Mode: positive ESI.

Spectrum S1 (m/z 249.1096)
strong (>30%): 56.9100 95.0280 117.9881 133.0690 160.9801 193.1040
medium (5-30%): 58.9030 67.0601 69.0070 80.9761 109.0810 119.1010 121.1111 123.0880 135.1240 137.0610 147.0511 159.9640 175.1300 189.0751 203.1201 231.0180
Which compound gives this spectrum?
Ion formula C12H18NaO4+; adduct and structure open. Another ion of the same compound would help confirm this. Some main peaks are unassigned, so the spectrum may be mixed. It comes off at 11.6 min.

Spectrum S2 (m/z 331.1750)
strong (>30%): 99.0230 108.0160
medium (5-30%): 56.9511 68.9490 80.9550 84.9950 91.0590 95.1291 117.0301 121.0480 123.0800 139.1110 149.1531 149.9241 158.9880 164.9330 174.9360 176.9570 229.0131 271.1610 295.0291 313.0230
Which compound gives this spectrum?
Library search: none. No confident formula. It comes off at 11.6 min.

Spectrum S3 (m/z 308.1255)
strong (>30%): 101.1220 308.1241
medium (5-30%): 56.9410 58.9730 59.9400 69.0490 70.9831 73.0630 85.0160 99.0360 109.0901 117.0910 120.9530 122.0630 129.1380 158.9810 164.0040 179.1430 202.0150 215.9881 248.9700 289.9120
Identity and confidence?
Ion formula probably C17H19NNaO3+. Another ion of the same compound would help confirm this. It comes off at 11.6 min.

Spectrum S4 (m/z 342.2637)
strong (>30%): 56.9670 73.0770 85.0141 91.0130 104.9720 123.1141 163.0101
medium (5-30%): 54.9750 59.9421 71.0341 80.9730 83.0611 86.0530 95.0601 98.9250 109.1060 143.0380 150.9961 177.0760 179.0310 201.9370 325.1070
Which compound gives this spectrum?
Ion formula C19H36NO4+; adduct and structure open. This scan alone may not settle the call. Some main peaks are unassigned, so the spectrum may be mixed. It comes off at 11.6 min.

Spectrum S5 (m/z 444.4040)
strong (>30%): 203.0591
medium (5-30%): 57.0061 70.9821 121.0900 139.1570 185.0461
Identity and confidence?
Ion formula probably C26H54NO4+. This scan alone may not settle the call. It comes off at 11.6 min.

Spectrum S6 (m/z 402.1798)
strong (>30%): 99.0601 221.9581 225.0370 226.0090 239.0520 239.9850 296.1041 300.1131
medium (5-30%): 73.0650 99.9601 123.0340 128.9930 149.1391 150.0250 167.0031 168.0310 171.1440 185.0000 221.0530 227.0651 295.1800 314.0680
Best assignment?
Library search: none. No confident formula. It comes off at 11.6 min.

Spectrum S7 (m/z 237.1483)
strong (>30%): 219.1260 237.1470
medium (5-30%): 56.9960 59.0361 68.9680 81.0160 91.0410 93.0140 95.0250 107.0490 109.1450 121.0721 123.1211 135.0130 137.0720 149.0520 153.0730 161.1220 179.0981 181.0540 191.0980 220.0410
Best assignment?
Ion formula probably C14H21O3+. Another ion of the same compound would help confirm this. Some main peaks are unassigned, so the spectrum may be mixed. It comes off at 11.6 min.

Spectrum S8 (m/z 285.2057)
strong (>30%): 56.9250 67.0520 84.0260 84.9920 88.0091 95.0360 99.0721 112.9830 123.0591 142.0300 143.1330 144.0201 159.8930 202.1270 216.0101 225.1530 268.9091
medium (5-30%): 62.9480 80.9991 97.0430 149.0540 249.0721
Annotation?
Ion formula probably C16H29O4+. Some main peaks are unassigned, so the spectrum may be mixed. It comes off at 11.6 min.

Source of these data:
Source: Homo sapiens
MS platform: Orbitrap Eclipse
Method: MS/MS in quadrupole linear ion trap
Material: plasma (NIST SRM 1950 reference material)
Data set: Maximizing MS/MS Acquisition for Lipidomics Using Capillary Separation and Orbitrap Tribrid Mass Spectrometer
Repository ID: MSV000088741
